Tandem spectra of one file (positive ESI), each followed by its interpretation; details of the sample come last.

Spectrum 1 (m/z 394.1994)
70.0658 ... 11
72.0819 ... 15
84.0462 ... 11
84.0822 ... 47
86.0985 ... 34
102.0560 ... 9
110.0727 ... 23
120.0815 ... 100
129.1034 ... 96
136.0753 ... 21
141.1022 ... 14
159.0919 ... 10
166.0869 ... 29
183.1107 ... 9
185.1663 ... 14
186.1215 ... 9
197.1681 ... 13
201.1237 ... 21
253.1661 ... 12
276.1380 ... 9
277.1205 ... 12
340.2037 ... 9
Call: [M+H]+ of C19H27N3O6; a weak lead is Glu-Val-Phe, CC(C)C(NC(=O)C(N)CCC(=O)O)C(=O)NC(Cc1ccccc1)C(=O)O or something close to it. Estimated probability 0.59. Elutes at 2.8 min.
Possible structures for C19H27N3O6 [M+H]+ (probability): Glu-Val-Phe, CC(C)C(NC(=O)C(N)CCC(=O)O)C(=O)NC(Cc1ccccc1)C(=O)O: 0.21; Asp-Ile-Phe, CCC(C)C(NC(=O)C(N)CC(=O)O)C(=O)NC(Cc1ccccc1)C(=O)O: 0.04; Leu-Asp-Phe, CC(C)CC(N)C(=O)NC(CC(=O)O)C(=O)NC(Cc1ccccc1)C(=O)O: 0.03; other: 0.72
Assigned peaks: 277.1205 C14H17N2O4+; 276.1380 C14H18N3O3+; 201.1237 C9H17N2O3+; 185.1663 C10H21N2O+; 166.0869 C9H12NO2+; 159.0919 C10H11N2+; 141.1022 C7H13N2O+; 136.0753 C8H10NO+; 102.0560 C4H8NO2+; 84.0822 C5H10N+; 84.0462 C4H6NO+; 72.0819 C4H10N+; 70.0658 C4H8N+

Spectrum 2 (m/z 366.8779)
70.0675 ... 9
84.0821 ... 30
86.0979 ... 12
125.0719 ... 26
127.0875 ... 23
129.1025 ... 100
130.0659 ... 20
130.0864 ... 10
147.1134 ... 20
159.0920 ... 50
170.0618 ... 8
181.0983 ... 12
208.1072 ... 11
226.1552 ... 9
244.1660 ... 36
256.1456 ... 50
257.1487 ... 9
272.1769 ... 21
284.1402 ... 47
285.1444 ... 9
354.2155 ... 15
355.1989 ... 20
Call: Low-mass fragments fit 86.0979 C5H12N+, 84.0821 C5H10N+. Possible markers: 84.0821 (lysine or pipecolate immonium). No formula scored well. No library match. Elutes at 3.0 min.

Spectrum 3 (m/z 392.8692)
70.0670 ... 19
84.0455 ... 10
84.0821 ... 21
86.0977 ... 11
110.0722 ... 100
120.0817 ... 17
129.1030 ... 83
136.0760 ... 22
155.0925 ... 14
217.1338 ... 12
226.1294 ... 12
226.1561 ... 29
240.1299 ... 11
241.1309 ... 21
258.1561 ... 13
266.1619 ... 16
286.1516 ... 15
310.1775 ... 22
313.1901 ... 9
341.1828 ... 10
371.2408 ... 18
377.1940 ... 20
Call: Low-mass fragments fit 86.0977 C5H12N+, 84.0821 C5H10N+, 84.0455 C4H6NO+, 70.0670 C4H8N+. Possible markers: 84.0821 (lysine or pipecolate immonium), 70.0670 (proline immonium). No formula scored well. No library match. Elutes at 2.9 min.

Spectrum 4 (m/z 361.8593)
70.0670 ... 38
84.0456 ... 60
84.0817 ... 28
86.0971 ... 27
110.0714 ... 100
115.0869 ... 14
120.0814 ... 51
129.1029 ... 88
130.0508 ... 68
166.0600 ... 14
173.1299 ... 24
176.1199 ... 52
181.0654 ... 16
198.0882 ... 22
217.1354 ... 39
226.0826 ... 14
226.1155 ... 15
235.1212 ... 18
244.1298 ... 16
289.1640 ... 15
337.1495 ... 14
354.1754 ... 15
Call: Low-mass fragments fit 115.0869 C5H11N2O+, 86.0971 C5H12N+, 84.0817 C5H10N+, 84.0456 C4H6NO+, 70.0670 C4H8N+. Possible markers: 86.0971 (leucine or isoleucine immonium), 84.0817 (lysine or pipecolate immonium), 84.0456 (glutamate or glutamine fragment). No formula scored well. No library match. Elutes at 2.7 min.

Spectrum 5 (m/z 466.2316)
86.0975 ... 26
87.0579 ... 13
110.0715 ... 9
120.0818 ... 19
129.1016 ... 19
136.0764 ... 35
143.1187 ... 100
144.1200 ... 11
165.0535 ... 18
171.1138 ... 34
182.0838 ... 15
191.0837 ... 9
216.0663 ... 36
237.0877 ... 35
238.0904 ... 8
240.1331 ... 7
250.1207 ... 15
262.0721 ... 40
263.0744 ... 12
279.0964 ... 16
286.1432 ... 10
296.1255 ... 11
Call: Likely formula C21H31N5O7 ([M+H]+, ion C21H32N5O7+). Estimated probability 0.90. Elutes at 2.7 min.
Possible structures for C21H31N5O7 [M+H]+ (probability): CC(C)CC(NC(=O)CN)C(=O)NC(CC(N)=O)C(=O)NC(Cc1ccc(O)cc1)C(=O)O (in silico): 0.17; CCC(C)C(NC(=O)CN)C(=O)NC(CC(N)=O)C(=O)NC(Cc1ccc(O)cc1)C(=O)O (in silico): 0.03; other: 0.80
Assigned peaks: 262.0721 C13H12NO5+; 237.0877 C11H13N2O4+; 216.0663 C12H10NO3+; 171.1138 C8H15N2O2+; 143.1187 C7H15N2O+; 136.0764 C8H10NO+; 110.0715 C5H8N3+; 86.0975 C5H12N+

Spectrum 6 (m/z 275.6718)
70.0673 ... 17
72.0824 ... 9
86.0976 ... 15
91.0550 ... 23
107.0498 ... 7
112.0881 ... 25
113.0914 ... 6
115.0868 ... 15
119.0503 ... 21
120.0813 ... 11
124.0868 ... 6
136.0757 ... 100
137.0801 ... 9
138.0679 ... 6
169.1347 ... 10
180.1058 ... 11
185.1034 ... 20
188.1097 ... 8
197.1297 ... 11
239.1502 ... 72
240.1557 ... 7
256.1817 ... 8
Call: Low-mass fragments fit 72.0824 C4H10N+. No formula scored well. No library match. Elutes at 2.7 min.

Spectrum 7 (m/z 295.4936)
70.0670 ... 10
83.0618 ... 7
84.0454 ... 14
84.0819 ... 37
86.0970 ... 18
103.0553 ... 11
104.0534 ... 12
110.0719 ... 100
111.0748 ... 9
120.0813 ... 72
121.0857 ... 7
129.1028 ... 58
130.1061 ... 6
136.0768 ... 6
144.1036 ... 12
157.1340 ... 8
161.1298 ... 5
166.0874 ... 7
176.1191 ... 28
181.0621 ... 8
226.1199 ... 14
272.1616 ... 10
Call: Low-mass fragments fit 86.0970 C5H12N+, 84.0819 C5H10N+, 84.0454 C4H6NO+, 83.0618 C4H7N2+, 70.0670 C4H8N+. Possible markers: 86.0970 (leucine or isoleucine immonium), 84.0819 (lysine or pipecolate immonium). No formula scored well. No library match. Elutes at 2.7 min.

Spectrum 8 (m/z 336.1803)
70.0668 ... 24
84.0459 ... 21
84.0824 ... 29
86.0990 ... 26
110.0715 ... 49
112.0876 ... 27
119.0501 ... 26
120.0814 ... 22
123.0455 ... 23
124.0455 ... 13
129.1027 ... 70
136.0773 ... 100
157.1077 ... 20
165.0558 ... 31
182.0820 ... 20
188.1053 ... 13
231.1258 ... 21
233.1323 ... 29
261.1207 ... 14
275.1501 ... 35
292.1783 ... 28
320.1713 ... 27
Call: Likely formula C18H25NO5 ([M+H]+, ion C18H26NO5+). This scan alone may not settle the call. Estimated probability 0.70. Elutes at 2.8 min.
Assigned peaks: 182.0820 C9H12NO3+; 165.0558 C9H9O3+; 136.0773 C8H10NO+; 123.0455 C7H7O2+; 119.0501 C8H7O+; 84.0824 C5H10N+; 84.0459 C4H6NO+; 70.0668 C4H8N+

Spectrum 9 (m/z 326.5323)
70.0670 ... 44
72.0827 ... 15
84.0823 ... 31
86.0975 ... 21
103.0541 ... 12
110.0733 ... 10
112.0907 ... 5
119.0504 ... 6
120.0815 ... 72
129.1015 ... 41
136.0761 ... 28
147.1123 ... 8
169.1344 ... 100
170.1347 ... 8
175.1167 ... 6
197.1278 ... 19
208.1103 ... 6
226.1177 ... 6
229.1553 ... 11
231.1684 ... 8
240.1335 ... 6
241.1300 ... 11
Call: Low-mass fragments fit 86.0975 C5H12N+, 84.0823 C5H10N+, 72.0827 C4H10N+, 70.0670 C4H8N+. Possible markers: 86.0975 (leucine or isoleucine immonium), 84.0823 (lysine or pipecolate immonium), 70.0670 (proline immonium). No formula scored well. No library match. Elutes at 2.7 min.

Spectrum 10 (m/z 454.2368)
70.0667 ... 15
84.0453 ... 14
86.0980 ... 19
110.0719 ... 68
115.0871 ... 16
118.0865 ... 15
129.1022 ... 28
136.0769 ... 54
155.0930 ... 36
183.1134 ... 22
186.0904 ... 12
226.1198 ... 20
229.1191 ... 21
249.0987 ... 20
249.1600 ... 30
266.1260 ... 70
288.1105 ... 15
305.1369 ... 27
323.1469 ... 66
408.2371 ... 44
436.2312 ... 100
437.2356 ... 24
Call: Low-mass fragments fit 118.0865 C5H12NO2+, 115.0871 C5H11N2O+, 86.0980 C5H12N+, 84.0453 C4H6NO+, 70.0667 C4H8N+. Possible markers: 86.0980 (leucine or isoleucine immonium). No formula scored well. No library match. Elutes at 2.8 min.

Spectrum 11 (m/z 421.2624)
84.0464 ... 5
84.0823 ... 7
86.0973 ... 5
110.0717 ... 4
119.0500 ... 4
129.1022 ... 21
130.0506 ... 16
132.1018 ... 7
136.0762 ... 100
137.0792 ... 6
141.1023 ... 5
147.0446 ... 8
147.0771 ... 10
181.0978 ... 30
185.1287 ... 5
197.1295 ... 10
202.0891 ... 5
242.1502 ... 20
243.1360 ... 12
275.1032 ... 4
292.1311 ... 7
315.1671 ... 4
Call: Best ion formula, uncertain: C18H37N4O7+. Another ion of the same compound would help confirm this. Estimated probability 0.58. Elutes at 2.8 min.
Assigned peaks: 242.1502 C11H20N3O3+; 197.1295 C10H17N2O2+; 185.1287 C9H17N2O2+; 181.0978 C9H13N2O2+; 147.0771 C5H11N2O3+; 147.0446 C9H7O2+; 141.1023 C7H13N2O+; 136.0762 C8H10NO+; 132.1018 C6H14NO2+; 130.0506 C5H8NO3+; 119.0500 C8H7O+; 86.0973 C5H12N+; 84.0823 C5H10N+; 84.0464 C4H6NO+

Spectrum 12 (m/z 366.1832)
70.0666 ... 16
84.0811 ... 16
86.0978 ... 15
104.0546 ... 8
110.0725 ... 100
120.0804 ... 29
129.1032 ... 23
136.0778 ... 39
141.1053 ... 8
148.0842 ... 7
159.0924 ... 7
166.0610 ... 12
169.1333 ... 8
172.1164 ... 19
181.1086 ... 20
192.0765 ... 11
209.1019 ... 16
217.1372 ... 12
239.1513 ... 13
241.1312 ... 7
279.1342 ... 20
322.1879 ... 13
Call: Low-mass fragments fit 86.0978 C5H12N+, 84.0811 C5H10N+, 70.0666 C4H8N+. Possible markers: 84.0811 (lysine or pipecolate immonium), 70.0666 (proline immonium). No formula scored well. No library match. Elutes at 2.8 min.

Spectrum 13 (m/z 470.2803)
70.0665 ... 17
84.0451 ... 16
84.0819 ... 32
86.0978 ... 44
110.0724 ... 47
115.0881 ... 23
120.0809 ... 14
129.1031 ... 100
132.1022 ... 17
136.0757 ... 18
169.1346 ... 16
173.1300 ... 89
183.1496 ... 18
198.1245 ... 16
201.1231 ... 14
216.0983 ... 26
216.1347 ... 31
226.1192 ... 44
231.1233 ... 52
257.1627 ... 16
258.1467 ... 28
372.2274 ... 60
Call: Low-mass fragments fit 115.0881 C5H11N2O+, 86.0978 C5H12N+, 84.0819 C5H10N+, 84.0451 C4H6NO+, 70.0665 C4H8N+. Possible markers: 86.0978 (leucine or isoleucine immonium), 84.0819 (lysine or pipecolate immonium), 84.0451 (glutamate or glutamine fragment). No formula scored well. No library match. Elutes at 2.9 min.

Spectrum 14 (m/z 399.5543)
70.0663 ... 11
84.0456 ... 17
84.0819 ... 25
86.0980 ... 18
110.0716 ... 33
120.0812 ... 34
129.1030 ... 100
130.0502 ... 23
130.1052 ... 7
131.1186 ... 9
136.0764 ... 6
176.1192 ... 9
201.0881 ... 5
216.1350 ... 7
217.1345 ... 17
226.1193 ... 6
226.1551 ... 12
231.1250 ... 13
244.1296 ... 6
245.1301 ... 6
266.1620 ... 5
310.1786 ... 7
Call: Low-mass fragments fit 86.0980 C5H12N+, 84.0819 C5H10N+, 84.0456 C4H6NO+, 70.0663 C4H8N+. Possible markers: 86.0980 (leucine or isoleucine immonium), 84.0819 (lysine or pipecolate immonium), 84.0456 (glutamate or glutamine fragment). No formula scored well. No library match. Elutes at 2.9 min.

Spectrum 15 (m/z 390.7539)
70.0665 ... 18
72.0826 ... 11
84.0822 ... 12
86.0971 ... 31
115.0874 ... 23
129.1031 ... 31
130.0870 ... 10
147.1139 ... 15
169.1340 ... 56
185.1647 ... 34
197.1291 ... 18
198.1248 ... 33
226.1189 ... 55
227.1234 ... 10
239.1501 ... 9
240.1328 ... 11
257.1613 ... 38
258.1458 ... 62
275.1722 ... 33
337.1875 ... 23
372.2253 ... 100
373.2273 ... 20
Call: Low-mass fragments fit 115.0874 C5H11N2O+, 86.0971 C5H12N+, 84.0822 C5H10N+, 72.0826 C4H10N+, 70.0665 C4H8N+. Possible markers: 86.0971 (leucine or isoleucine immonium), 70.0665 (proline immonium). No formula scored well. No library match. Elutes at 2.7 min.

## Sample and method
Source: Mus musculus
Acquired on: impact
Method: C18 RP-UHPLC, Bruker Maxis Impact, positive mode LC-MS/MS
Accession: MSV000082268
